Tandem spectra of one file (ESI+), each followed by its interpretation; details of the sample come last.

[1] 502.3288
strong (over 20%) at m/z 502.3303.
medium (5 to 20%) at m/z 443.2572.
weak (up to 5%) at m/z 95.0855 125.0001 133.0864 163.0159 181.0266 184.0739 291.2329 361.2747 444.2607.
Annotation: Losses from the precursor: C3H9N to 443.2572. Fragments: 443.2572 C23H40O6P+, 181.0266 C5H10O5P+, 163.0159 C5H8O4P+, 125.0001 C2H6O4P+. Tentative composition C26H49NO6P+. Retention 410 s.

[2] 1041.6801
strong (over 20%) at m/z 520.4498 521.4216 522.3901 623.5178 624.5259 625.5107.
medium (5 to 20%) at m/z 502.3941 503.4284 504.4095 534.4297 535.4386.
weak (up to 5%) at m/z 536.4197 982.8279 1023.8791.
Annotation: Tentative composition C52H101N2O14P2+. What was isolated is the M+2 isotope of that ion. Retention 415 s.

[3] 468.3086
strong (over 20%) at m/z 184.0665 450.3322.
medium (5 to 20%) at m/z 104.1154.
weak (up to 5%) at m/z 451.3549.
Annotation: Ion formula C22H47NO7P+; adduct and structure open. A better scan would help confirm this. Much of the strong signal is not assigned to this ion. Retention 383 s.

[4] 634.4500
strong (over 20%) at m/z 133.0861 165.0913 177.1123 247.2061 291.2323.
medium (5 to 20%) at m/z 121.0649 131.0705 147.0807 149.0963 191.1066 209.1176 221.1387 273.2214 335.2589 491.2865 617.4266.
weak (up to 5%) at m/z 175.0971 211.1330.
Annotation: Assigned ions: 291.2323 C19H31O2+, 247.2061 C17H27O+, 133.0861 C6H13O3+. Tentatively Nonoxynol-9, CCCCCCCCCc1ccc(OCCOCCOCCOCCOCCOCCOCCOCCOCCO)cc1 (C33H60O10, [M+NH4]+). Retention 393 s.
Candidates for C33H60O10 [M+NH4]+, with the chance of each: Nonoxynol-9, CCCCCCCCCc1ccc(OCCOCCOCCOCCOCCOCCOCCOCCOCCO)cc1 52%; CCC(C)CCC(CC)c1ccc(OCCOCCOCCOCCOCCOCCOCCOCCOCCO)cc1 7%; CCC(C)CC(C)(CC)c1ccc(OCCOCCOCCOCCOCCOCCOCCOCCOCCO)cc1 6%; CCCCCCC(C)(C)c1ccc(OCCOCCOCCOCCOCCOCCOCCOCCOCCO)cc1 5%; none of these 30%

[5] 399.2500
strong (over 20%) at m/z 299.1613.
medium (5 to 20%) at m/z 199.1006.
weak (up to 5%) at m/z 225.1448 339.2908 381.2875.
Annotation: Tentative composition C18H40O7P+. Retention 381 s.
Candidates for C18H39O7P [M+H]+, with the chance of each: Tri(butoxyethyl)phosphate, CCCCOCCOP(=O)(OCCOCCCC)OCCOCCCC 34%; none of these 66%

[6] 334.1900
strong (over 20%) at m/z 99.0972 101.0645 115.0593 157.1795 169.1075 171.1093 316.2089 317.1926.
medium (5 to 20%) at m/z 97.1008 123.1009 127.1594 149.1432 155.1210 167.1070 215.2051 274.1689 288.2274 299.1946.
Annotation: Losses from the precursor: C2H4O2 to 274.1689. By mass alone: 97.1008 C7H13+. No formula scored well. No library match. Retention 393 s.

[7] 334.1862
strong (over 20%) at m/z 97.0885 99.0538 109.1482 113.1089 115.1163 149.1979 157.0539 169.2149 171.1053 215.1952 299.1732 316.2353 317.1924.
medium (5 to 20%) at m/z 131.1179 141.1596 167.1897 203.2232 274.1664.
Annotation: Losses from the precursor: C2H4O2 to 274.1664. Ion formula C15H28NO7+; adduct and structure open. A better scan would help confirm this. Retention 385 s.

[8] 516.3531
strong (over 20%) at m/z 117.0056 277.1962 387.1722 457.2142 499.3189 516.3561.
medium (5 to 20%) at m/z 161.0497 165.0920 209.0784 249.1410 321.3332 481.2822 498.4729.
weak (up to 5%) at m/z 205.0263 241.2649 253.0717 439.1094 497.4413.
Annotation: Ion formula C27H50NO8+; adduct and structure open. A better scan would help confirm this. Much of the strong signal is not assigned to this ion. Retention 388 s.

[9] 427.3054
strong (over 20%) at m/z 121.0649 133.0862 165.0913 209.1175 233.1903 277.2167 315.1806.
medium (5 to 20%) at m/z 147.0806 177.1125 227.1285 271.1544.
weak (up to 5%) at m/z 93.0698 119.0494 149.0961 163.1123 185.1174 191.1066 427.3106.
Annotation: Fragments: 165.0913 C10H13O2+, 121.0649 C8H9O+. Tentatively CC(C)(C)CC(C)(C)c1ccc(OCCOCCOCCOCCOCCO)cc1 (C24H42O6, [M+H]+). Likely class: Benzene and substituted derivatives. Retention 372 s.
Candidates for C24H42O6 [M+H]+, with the chance of each: CC(C)(C)CC(C)(C)c1ccc(OCCOCCOCCOCCOCCO)cc1 69%; CCCCCC(C)(C)c1ccc(OCCOCCOCCOCCOCCO)cc1 4%; none of these 27%

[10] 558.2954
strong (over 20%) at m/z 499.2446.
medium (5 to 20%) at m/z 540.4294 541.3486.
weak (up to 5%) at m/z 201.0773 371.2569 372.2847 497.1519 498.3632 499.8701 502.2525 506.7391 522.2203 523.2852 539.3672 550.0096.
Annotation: Probably LPC 18:2, C26H50NO7P, as [M+K]+. Another ion of the same compound would help confirm this. Retention 416 s.

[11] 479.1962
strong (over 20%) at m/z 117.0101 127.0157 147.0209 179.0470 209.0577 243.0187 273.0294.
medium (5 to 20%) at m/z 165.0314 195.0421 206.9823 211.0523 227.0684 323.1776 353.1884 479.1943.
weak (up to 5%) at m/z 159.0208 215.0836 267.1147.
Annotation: Fragment formulas: 273.0294 C7H15O7P2+, 147.0209 C5H8O3P+, 127.0157 C2H8O4P+. Likely formula C21H36O8P2 ([M+H]+, ion C21H37O8P2+). Retention 396 s.
Candidates for C21H36O8P2 [M+H]+, with the chance of each: COP(=O)(OC)OCC1(CO)COP(Oc2ccc(C(C)(C)C)cc2C(C)(C)C)OC1 (in silico) 13%; none of these 87%

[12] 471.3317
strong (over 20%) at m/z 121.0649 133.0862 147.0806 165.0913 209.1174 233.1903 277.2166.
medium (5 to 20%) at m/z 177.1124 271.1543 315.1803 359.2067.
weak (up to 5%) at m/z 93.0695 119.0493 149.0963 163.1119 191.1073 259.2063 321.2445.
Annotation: Fragment formulas: 277.2166 C18H29O2+, 165.0913 C10H13O2+, 121.0649 C8H9O+. Tentatively CC(C)(C)CC(C)(C)c1ccc(OCCOCCOCCOCCOCCOCCO)cc1 (C26H46O7, [M+H]+). Likely class: Benzene and substituted derivatives. Retention 369 s.
Candidates for C26H46O7 [M+H]+, with the chance of each: CC(C)(C)CC(C)(C)c1ccc(OCCOCCOCCOCCOCCOCCO)cc1 67%; none of these 33%

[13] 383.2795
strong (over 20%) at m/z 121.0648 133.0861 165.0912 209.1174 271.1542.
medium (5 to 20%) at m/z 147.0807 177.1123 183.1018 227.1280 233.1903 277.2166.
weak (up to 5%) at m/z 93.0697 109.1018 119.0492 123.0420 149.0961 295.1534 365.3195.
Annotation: Likely Triton X-45(n=4), CC(C)(C)CC(C)(C)c1ccc(OCCOCCOCCOCCO)cc1 (C22H38O5, [M+H]+). Likely class: Benzene and substituted derivatives. Retention 379 s.
Candidates for C22H38O5 [M+H]+, with the chance of each: Triton X-45(n=4), CC(C)(C)CC(C)(C)c1ccc(OCCOCCOCCOCCO)cc1 75%; none of these 25%

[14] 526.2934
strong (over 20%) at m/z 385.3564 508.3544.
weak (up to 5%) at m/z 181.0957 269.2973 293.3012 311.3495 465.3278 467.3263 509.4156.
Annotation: Tentative composition C27H45NO7P+. A better scan would help confirm this. Retention 406 s.

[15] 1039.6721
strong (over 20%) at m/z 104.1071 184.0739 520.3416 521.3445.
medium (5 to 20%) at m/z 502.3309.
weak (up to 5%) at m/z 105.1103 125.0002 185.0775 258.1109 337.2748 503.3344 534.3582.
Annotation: Main product ions: 184.0739 C5H15NO4P+, 104.1071 C5H14NO+. Tentative composition C52H101N2O14P2+. Likely class: Glycerophospholipids. Retention 412 s.

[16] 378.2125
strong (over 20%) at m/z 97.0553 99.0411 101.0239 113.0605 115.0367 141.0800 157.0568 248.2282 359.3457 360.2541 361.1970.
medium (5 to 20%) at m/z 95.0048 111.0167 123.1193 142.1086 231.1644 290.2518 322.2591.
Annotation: By mass alone: 142.1086 C5H12N5+, 113.0605 C6H9O2+, 101.0239 C4H5O3+. No formula scored well. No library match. Retention 370 s.

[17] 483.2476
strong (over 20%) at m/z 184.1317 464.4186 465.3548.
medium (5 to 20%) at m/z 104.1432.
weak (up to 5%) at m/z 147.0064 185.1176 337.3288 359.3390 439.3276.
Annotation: Tentative composition C23H41NaO7P+. Another ion of the same compound would help confirm this. Much of the strong signal is not assigned to this ion. Retention 411 s.

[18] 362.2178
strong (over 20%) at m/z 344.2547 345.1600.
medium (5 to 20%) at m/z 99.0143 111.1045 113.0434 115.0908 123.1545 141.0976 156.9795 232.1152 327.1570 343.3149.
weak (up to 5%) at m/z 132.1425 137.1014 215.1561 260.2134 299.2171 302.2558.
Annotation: Ion formula C17H32NO7+; adduct and structure open. A better scan would help confirm this. Retention 376 s.

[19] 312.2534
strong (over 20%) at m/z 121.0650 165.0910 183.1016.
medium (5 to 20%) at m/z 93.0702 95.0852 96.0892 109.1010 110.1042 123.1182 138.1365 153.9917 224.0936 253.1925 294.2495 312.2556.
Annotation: Assigned ions: 183.1016 C10H15O3+, 165.0910 C10H13O2+, 121.0650 C8H9O+, 109.1010 C8H13+, 95.0852 C7H11+, 93.0702 C7H9+. Likely NP-40, CC(C)(C)CC(C)(C)c1ccc(OCCOCCO)cc1 (C18H30O3, [M+NH4]+). Retention 394 s.
Candidates for C18H30O3 [M+NH4]+, with the chance of each: NP-40, CC(C)(C)CC(C)(C)c1ccc(OCCOCCO)cc1 72%; none of these 28%

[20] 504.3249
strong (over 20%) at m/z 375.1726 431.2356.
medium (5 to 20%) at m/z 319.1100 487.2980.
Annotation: Losses from the precursor: NH3 to 487.2980. Fragment formulas: 487.2980 C29H44O4P+, 431.2356 C25H36O4P+, 375.1726 C21H28O4P+. Tentative composition C29H47NO4P+. Retention 362 s.
Candidates for C29H43O4P [M+NH4]+, with the chance of each: CC(C)(C)c1cc2c(c(C(C)(C)C)c1)OP(=O)(O)Oc1c(cc(C(C)(C)C)cc1C(C)(C)C)C2 47%; none of these 53%

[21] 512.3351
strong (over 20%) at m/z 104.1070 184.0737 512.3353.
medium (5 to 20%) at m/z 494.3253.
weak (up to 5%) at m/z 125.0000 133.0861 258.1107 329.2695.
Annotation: Losses from the precursor: H2O to 494.3253. Fragments: 184.0737 C5H15NO4P+, 104.1070 C5H14NO+. A weak lead: LPC 16:0;O, C24H50NO8P, [M+H]+. Retention 401 s.

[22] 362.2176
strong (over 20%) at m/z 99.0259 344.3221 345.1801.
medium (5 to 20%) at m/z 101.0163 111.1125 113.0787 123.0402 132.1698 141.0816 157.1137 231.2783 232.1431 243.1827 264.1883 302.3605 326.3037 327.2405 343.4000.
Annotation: Ion formula C17H32NO7+; adduct and structure open. A better scan would help confirm this. Retention 397 s.

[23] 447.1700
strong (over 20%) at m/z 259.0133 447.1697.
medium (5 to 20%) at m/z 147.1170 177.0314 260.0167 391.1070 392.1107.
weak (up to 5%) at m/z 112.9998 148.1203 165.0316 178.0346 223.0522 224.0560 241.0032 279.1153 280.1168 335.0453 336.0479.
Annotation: Losses from the precursor: C4H8 to 391.1070. By mass alone: 147.1170 C11H15+. No formula scored well. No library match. Retention 408 s.

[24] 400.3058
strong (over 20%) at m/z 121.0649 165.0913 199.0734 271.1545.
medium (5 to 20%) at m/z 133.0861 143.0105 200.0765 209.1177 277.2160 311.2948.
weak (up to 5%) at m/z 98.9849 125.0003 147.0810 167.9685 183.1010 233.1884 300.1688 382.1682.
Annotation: Peaks explained: 271.1545 C14H23O5+, 165.0913 C10H13O2+. Likely Triton X-45(n=4), CC(C)(C)CC(C)(C)c1ccc(OCCOCCOCCOCCO)cc1 (C22H38O5, [M+NH4]+). Retention 377 s.
Candidates for C22H38O5 [M+NH4]+, with the chance of each: Triton X-45(n=4), CC(C)(C)CC(C)(C)c1ccc(OCCOCCOCCOCCO)cc1 72%; CCCCCC(C)(C)c1ccc(OCCOCCOCCOCCO)cc1 4%; none of these 24%

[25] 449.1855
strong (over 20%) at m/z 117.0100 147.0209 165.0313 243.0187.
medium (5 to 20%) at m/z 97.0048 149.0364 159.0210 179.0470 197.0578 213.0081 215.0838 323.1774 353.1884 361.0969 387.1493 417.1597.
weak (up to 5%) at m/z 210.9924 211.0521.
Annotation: Losses from the precursor: CH4O to 417.1597. Fragments: 243.0187 C6H13O6P2+, 147.0209 C5H8O3P+. Tentative composition C20H35O7P2+. Retention 387 s.

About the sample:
Organism: Homo sapiens
Acquired on: LTQ Velos ETD
Study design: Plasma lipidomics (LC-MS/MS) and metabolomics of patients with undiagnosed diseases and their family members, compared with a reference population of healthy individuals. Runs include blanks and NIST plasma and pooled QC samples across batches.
Material: blood plasma
Method: LC-MS/MS lipidomics, positive mode
Study: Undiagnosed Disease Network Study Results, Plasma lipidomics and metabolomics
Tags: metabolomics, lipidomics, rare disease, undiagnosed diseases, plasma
